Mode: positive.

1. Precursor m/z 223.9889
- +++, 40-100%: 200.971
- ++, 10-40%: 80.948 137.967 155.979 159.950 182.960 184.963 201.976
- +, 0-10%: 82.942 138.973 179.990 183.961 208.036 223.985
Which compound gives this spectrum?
Likely inorganic or metal-containing ion. A better scan would help confirm this. RT = 518 s

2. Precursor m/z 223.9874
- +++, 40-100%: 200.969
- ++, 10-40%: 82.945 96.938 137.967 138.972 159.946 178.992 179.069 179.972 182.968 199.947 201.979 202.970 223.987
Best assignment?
Likely inorganic or metal-containing ion. A better scan would help confirm this. RT = 519 s

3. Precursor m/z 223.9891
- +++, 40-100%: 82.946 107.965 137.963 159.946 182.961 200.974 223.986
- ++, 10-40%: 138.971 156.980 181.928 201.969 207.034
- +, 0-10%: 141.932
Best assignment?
Likely inorganic or metal-containing ion. A better scan would help confirm this. RT = 521 s

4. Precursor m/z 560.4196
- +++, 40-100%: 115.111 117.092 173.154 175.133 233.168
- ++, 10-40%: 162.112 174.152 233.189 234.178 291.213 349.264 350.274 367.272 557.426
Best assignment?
Unknown. RT = 523 s

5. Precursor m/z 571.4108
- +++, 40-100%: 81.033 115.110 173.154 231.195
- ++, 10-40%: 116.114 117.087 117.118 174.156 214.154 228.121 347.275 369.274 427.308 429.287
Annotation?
No annotation. RT = 524 s

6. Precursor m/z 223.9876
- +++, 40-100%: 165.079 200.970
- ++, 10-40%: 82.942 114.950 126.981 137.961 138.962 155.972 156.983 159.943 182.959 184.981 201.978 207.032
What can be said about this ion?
Likely inorganic or metal-containing ion. A better scan would help confirm this. RT = 527 s

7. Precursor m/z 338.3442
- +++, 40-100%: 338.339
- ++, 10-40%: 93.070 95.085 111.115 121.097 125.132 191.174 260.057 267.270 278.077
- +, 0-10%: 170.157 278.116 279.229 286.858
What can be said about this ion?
Ion formula probably C22H44NO+. A better scan would help confirm this. RT = 533 s

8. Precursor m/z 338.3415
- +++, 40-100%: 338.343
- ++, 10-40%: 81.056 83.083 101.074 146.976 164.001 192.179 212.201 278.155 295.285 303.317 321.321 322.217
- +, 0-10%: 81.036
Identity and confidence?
Ion formula probably C22H44NO+. A better scan would help confirm this. Some main peaks are unassigned, so the spectrum may be mixed. RT = 537 s

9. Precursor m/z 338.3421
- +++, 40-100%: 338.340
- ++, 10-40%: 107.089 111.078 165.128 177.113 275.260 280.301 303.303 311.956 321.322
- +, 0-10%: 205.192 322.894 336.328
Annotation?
A weak lead: FA 22:1 amide, C22H43NO, [M+H]+. RT = 538 s

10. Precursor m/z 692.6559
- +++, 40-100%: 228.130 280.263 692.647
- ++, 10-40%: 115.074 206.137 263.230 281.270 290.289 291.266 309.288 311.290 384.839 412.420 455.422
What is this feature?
Ion formula probably C44H86NO4+. RT = 541 s

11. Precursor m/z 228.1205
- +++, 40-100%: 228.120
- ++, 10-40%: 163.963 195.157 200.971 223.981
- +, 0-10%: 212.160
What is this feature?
Ion formula C9H19NNaO4+; adduct and structure open. This ion alone may not settle the call. RT = 545 s

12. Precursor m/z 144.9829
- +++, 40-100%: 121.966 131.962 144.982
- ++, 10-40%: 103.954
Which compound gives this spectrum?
Likely chromium adduct ion: CrC2H7NO3+. RT = 551 s

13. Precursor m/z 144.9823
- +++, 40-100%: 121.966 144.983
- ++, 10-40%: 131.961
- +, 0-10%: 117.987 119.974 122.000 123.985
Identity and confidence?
Ion formula probably C5H2N2NaS+. A better scan would help confirm this. RT = 552 s

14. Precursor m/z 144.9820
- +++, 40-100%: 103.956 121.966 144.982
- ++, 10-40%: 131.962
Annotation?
Likely iron adduct ion: FeC3H7NO2+. RT = 554 s

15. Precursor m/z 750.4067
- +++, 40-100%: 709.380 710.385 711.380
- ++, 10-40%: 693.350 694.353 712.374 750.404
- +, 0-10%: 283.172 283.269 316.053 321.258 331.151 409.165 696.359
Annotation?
Formula candidates: C39H60NO13+ (96% of fragment height). RT = 583 s

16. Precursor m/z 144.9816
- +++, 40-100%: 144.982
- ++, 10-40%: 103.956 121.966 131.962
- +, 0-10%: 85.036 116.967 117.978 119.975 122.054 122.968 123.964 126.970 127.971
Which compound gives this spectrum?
Likely inorganic or metal-containing ion. RT = 584 s

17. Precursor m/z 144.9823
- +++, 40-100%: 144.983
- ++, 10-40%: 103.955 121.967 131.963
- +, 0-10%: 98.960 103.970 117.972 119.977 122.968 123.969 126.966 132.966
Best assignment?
Likely inorganic or metal-containing ion. RT = 586 s

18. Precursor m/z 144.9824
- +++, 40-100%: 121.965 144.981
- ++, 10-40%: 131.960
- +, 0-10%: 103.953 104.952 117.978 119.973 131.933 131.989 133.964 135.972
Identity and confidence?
Likely inorganic or metal-containing ion. RT = 587 s

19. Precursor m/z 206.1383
- +++, 40-100%: 206.138 [precursor]
- ++, 10-40%: 188.128 [C9H18NO3+]
- +, 0-10%: 121.971 163.962
Best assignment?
C9H20NO4+; most likely C9H19NO4 as [M+H]+. No structure assigned. RT = 587 s.
Possible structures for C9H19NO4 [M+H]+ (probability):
- Dexpanthenol, CC(C)(CO)C(O)C(=O)NCCCO, p=34%
- 2-(hydroxymethyl)-6-propylpiperidine-3,4,5-triol, CCCC1NC(CO)C(O)C(O)C1O, p=4%
- not listed, p=62%

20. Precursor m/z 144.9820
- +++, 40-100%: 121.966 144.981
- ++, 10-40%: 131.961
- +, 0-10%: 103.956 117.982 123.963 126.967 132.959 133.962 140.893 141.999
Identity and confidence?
Likely inorganic or metal-containing ion. RT = 589 s

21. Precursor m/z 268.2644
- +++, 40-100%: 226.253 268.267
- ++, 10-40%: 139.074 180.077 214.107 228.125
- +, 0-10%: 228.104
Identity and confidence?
Ion formula probably C17H34NO+. A better scan would help confirm this. RT = 593 s

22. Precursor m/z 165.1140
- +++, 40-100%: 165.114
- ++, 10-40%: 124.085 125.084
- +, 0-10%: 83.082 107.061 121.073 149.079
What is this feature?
Ion formula C8H13N4+; adduct and structure open. A better scan would help confirm this. RT = 596 s

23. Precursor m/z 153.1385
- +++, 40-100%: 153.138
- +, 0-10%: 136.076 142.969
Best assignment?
Ion formula probably C9H17N2+. A better scan would help confirm this. RT = 597 s

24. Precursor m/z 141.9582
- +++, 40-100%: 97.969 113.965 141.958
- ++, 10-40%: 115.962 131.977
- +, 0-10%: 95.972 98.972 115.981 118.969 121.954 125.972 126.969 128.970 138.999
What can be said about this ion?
Likely inorganic or metal-containing ion. RT = 599 s

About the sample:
Organism: Homo sapiens
Acquired on: maXis
Preparation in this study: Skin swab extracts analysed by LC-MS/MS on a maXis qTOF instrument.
Run details: material: skin swab extract
Project: skin swabs
